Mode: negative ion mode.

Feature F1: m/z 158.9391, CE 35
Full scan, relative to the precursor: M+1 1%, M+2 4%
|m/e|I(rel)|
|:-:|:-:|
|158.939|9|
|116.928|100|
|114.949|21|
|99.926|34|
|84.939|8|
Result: Reads as inorganic or metal-containing ion. Retention time: 1.5 min.

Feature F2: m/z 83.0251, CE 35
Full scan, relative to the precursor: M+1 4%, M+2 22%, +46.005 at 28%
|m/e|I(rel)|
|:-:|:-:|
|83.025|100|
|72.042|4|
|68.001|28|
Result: C3H3N2O-; most likely C3H4N2O as [M-H]-. No structure assigned. This scan alone may not settle the call. Retention time: 1.5 min.
Possible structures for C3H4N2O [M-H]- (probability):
0.10 1,3-Dihydroimidazol-2-one, O=c1[nH]cc[nH]1
0.90 something else

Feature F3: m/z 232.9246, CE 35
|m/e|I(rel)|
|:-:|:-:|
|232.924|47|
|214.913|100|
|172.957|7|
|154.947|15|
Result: Reads as inorganic or metal-containing ion. Retention time: 1.4 min.

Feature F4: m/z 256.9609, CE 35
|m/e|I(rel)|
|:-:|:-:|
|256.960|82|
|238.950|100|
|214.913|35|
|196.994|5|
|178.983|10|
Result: Reads as inorganic or metal-containing ion. Retention time: 1.5 min.

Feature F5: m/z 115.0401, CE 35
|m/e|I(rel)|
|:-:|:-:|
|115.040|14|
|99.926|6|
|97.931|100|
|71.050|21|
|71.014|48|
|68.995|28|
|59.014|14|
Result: Peaks explained: 71.050 C4H7O-, 71.014 C3H3O2-, 59.014 C2H3O2-. Ion formula C5H7O3-; adduct and structure open. The spectrum may be mixed. Retention time: 1.5 min.

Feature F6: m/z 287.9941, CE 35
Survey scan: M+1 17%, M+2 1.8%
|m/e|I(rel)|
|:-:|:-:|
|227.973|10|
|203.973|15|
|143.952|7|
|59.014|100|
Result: By mass alone: 59.014 C2H3O2-. Formula candidates: C8H8N3O5P2- 0.27. Retention time: 1.6 min.

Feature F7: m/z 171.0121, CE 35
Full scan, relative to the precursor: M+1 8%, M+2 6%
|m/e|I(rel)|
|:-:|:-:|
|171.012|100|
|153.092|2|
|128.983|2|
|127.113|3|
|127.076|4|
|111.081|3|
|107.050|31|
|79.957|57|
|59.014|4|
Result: Fragment formulas: 107.050 C7H7O-, 59.014 C2H3O2-. Likely p-Toluenesulfonic acid, Cc1ccc(S(=O)(=O)O)cc1 (C7H8O3S, [M-H]-). Likely class: Benzene and substituted derivatives. Retention time: 1.5 min.
Possible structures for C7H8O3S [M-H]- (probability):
0.76 p-Toluenesulfonic acid, Cc1ccc(S(=O)(=O)O)cc1
0.05 2-Methylbenzenesulfonic acid, Cc1ccccc1S(=O)(=O)O
0.19 something else

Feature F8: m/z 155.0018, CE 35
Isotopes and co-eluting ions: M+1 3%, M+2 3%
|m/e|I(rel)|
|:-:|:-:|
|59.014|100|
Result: Tentative composition C3H7O5S-. This spectrum alone may not be enough to confirm it. Retention time: 1.6 min.
Possible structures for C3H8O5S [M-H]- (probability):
0.45 LLQ, O=S(=O)(O)CC(O)CO
0.03 2,2-dihydroxypropane-1-sulfonic acid, CC(O)(O)CS(=O)(=O)O
0.52 something else

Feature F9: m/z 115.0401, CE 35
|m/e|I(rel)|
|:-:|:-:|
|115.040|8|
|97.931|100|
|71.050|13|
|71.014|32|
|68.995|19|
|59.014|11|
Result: Ion formula C5H7O3-; adduct and structure open. The spectrum may be mixed. Retention time: 1.4 min.

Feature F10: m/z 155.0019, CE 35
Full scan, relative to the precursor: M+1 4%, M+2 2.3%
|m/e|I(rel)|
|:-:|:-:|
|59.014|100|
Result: Tentative composition C3H7O5S-. This spectrum alone may not be enough to confirm it. Retention time: 1.5 min.
Possible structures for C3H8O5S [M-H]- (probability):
0.45 LLQ, O=S(=O)(O)CC(O)CO
0.03 2,2-dihydroxypropane-1-sulfonic acid, CC(O)(O)CS(=O)(=O)O
0.52 something else

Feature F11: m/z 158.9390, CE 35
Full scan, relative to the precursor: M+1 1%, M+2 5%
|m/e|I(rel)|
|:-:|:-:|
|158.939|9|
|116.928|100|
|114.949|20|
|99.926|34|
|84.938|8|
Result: Reads as inorganic or metal-containing ion. Retention time: 1.4 min.

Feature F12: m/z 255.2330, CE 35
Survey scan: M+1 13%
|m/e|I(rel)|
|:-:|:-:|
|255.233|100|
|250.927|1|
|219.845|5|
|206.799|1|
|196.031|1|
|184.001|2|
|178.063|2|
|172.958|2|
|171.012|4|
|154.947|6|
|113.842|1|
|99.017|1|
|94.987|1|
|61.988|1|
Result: Tentative composition C16H31O2-. Retention time: 1.5 min.

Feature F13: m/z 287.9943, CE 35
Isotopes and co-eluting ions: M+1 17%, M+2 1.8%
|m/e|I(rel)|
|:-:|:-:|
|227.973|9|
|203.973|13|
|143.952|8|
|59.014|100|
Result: By mass alone: 59.014 C2H3O2-. Formula candidates: C8H8N3O5P2- 0.72. Top candidate: [M-H]- of C8H9N3O5P2. Retention time: 1.5 min.

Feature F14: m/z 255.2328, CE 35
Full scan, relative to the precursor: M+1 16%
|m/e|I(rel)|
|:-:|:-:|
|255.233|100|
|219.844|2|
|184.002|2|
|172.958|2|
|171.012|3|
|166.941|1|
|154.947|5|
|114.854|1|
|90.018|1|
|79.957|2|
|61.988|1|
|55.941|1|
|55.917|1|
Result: Tentative composition C16H31O2-. Retention time: 1.4 min.

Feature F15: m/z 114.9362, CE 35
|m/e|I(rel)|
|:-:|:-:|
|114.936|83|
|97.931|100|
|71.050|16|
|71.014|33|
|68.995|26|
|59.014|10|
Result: Unknown. The spectrum may be mixed. Retention time: 1.4 min.

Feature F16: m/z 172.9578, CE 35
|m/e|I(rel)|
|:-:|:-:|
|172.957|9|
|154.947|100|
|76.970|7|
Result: Reads as inorganic or metal-containing ion. Retention time: 1.5 min.

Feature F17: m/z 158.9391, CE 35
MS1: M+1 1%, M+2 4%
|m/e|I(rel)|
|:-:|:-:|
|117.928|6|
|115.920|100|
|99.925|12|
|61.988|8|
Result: Reads as inorganic or metal-containing ion. Retention time: 1.5 min.

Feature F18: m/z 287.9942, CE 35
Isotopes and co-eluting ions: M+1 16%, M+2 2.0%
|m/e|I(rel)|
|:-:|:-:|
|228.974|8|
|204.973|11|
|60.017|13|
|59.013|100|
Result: By mass alone: 59.013 C2H3O2-. Formula candidates: C8H8N3O5P2- 0.20. Retention time: 1.5 min.

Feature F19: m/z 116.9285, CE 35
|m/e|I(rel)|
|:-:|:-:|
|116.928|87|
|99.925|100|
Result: Reads as inorganic or metal-containing ion. This scan alone may not settle the call. Retention time: 1.5 min.

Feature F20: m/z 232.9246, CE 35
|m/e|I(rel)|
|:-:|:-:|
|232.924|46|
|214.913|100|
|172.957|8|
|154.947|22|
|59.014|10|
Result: Reads as inorganic or metal-containing ion. Retention time: 1.5 min.

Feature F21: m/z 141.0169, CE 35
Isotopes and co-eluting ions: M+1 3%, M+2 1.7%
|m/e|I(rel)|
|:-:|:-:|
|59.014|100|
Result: C4H6NaO4-; most likely C4H8O4 as [M+Na-2H]-. No structure assigned. Another ion of the same compound would help confirm this. Retention time: 1.5 min.

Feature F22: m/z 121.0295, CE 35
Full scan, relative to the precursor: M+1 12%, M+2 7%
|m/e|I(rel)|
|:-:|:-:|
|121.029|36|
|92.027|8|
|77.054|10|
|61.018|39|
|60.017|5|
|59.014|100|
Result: C7H5O2-; most likely C7H6O2 as [M-H]-. No structure assigned. Retention time: 1.5 min.

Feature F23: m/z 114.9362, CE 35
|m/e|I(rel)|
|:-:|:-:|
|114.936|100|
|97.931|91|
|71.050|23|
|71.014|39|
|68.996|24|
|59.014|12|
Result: No confident match or formula. The spectrum may be mixed. Retention time: 1.5 min.

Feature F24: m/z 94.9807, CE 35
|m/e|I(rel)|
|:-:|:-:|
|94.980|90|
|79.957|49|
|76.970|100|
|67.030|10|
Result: Reads as inorganic or metal-containing ion. Retention time: 1.5 min.

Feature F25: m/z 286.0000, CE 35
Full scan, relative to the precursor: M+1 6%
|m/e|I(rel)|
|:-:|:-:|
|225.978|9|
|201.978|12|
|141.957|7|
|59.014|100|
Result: By mass alone: 59.014 C2H3O2-. Formula candidates: C5H10N3O7P2- 0.23; C6H10ClN3O6P- 0.23. Retention time: 1.5 min.

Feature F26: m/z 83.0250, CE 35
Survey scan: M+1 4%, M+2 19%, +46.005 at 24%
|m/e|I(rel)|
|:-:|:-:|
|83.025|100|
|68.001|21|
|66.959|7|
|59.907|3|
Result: C3H3N2O-; most likely C3H4N2O as [M-H]-. No structure assigned. Retention time: 1.5 min.
Possible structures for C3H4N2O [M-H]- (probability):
0.24 1,3-Dihydroimidazol-2-one, O=c1[nH]cc[nH]1
0.76 something else

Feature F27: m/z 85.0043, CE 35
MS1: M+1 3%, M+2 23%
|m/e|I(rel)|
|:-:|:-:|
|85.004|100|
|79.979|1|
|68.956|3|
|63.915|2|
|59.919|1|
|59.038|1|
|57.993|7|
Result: Losses from the precursor: HCN to 57.993. Ion formula C2HN2O2-; adduct and structure open. This scan alone may not settle the call. Retention time: 1.4 min.

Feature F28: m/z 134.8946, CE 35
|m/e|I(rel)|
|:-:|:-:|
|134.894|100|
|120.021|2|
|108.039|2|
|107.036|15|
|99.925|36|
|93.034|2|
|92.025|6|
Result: No confident match or formula. Retention time: 1.5 min.

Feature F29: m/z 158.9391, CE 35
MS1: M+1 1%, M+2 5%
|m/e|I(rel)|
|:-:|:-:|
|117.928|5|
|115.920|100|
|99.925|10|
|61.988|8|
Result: Reads as inorganic or metal-containing ion. Retention time: 1.5 min.

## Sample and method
Source: Homo sapiens
Acquired on: Thermo Orbitrap Fusion Lumos Tribrid
Sample metadata: method: HILIC negative mode; material: pre-infusion CD19 CAR-T cells; clinical group: leukemia; sample source: CAR-T cells; outcome: Long term responders
Dataset: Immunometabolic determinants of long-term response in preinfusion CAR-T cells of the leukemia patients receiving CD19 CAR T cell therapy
